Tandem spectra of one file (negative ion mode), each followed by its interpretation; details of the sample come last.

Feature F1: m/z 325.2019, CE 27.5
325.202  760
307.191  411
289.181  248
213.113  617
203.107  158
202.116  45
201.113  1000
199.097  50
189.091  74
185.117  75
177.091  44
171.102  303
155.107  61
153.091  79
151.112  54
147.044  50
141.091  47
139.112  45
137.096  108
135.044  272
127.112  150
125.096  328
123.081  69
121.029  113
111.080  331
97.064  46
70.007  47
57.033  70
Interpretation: Ion formula probably C18H29O5-. This spectrum alone may not be enough to confirm it. Estimated probability 0.56.
Fragment ions: 325.202 C18H29O5- (precursor); 307.191 C18H27O4- loss of H2O; 289.181 C18H25O3- loss of 2 H2O; 213.113 C11H17O4-; 201.113 C10H17O4-; 123.081 C8H11O-

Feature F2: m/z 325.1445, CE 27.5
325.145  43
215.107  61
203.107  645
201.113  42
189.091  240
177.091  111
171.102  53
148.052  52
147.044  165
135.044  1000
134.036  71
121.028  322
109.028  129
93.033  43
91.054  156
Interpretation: The ion is C20H21O4-.

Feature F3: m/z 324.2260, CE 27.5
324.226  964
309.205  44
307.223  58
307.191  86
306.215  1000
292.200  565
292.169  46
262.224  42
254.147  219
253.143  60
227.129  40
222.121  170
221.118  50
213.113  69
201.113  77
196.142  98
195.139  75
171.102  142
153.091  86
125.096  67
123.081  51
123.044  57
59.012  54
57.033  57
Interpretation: Precursor loses H2O to 306.215, CH4O to 292.200.

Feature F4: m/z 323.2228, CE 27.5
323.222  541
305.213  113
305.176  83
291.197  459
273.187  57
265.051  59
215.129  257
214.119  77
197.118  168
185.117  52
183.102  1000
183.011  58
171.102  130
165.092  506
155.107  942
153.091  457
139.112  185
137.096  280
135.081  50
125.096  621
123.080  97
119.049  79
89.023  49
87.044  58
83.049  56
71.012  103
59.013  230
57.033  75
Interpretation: The ion is C19H31O4-.

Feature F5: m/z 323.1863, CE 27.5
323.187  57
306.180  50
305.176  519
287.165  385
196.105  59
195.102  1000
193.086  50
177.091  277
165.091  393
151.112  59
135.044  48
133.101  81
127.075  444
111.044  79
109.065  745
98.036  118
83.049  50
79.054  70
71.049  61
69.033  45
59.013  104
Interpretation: Precursor loses H2O to 305.176, 2 H2O to 287.165. Small ions: 98.036 C3H4N3O-.

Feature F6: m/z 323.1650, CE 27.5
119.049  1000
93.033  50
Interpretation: Ion C21H23O3-, likely [M-H]- of C21H24O3; structure open.

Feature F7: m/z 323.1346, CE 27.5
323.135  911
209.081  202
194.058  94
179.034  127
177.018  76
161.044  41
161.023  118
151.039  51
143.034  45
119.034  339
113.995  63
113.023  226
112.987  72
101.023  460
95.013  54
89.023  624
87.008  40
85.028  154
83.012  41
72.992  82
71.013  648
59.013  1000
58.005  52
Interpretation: Ion formula probably C13H23O9-. This spectrum alone may not be enough to confirm it.

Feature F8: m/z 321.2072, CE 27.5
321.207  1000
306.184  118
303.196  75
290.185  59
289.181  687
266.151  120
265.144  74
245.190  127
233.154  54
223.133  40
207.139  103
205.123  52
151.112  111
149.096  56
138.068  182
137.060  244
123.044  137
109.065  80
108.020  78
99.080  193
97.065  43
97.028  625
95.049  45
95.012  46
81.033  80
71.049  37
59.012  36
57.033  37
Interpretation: Ion C19H29O4-, likely [M-H]- of C19H30O4; structure open.

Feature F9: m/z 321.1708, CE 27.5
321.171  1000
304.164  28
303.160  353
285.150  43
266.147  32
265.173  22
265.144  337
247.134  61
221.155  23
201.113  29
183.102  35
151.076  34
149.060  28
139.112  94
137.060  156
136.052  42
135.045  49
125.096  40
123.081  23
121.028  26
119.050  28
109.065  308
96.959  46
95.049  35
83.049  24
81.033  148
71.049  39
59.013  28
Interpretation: The ion is C18H25O5-.

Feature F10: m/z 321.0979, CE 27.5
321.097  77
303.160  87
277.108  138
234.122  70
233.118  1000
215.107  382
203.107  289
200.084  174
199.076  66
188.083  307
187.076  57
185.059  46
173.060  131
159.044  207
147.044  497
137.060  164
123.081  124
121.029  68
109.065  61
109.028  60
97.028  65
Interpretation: Ion C16H17O7-, likely [M-H]- of C16H18O7; structure open. Estimated probability 0.81.
Fragment ions: 321.097 C16H17O7- (precursor); 277.108 C15H17O5- loss of CO2; 233.118 C14H17O3- loss of C2O4; 215.107 C14H15O2-; 203.107 C13H15O2-; 199.076 C13H11O2-

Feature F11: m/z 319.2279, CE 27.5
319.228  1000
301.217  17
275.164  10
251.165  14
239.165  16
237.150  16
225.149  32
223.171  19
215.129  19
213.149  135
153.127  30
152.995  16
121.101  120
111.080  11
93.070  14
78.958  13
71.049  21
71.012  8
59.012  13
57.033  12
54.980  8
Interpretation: Ion C20H31O3-, likely [M-H]- of C20H32O3; structure open.

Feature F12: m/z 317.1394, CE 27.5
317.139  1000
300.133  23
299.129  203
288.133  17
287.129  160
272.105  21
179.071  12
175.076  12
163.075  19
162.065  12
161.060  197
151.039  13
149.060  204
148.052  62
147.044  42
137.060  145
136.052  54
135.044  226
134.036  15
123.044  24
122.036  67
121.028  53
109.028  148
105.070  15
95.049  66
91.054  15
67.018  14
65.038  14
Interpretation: Ion C18H21O5-, likely [M-H]- of C18H22O5; structure open.

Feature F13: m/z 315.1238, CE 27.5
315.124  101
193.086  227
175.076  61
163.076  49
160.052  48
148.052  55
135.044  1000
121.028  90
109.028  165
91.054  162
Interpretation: Ion C18H19O5-, likely [M-H]- of C18H20O5; structure open.

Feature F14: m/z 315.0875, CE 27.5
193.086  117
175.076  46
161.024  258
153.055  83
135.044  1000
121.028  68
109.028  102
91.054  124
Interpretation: Ion C17H15O6-, likely [M-H]- of C17H16O6; structure open.

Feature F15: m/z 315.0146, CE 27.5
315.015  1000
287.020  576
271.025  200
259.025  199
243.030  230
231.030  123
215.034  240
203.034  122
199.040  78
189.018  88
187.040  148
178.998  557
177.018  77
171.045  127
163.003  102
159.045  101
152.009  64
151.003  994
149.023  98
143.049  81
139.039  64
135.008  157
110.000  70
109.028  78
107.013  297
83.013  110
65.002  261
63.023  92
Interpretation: Ion C15H7O8-, likely [M-H]- of C15H8O8; structure open.

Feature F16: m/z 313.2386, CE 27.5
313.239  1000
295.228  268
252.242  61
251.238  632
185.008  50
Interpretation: Tentatively the lipid FA 18:1;O2 (C18H34O4, [M-H]-). Estimated probability 0.51.
Fragment ions: 313.239 C18H33O4- (precursor); 295.228 C18H31O3- loss of H2O; 251.238 C17H31O- loss of CH2O3

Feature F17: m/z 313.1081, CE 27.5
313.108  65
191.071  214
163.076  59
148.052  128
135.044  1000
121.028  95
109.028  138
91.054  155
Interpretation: Ion C18H17O5-, likely [M-H]- of C18H18O5; structure open.

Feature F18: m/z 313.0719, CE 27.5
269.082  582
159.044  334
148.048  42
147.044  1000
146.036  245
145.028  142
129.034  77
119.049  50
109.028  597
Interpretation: Ion formula probably C17H13O6-. This spectrum alone may not be enough to confirm it.

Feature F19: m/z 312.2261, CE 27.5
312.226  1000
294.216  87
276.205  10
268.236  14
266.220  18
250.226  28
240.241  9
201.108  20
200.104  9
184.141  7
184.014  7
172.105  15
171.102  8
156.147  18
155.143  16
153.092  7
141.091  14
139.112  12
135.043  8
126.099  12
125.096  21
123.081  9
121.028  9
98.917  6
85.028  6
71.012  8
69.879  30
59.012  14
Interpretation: Precursor loses H2O to 294.216, 2 H2O to 276.205, CO2 to 268.236, CH2O2 to 266.220.

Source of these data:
Organism listed for the study: Morus alba
MS platform: Q Exactive
Project: Reference metabolome of Morus alba, several tissues, redundant spectra removed
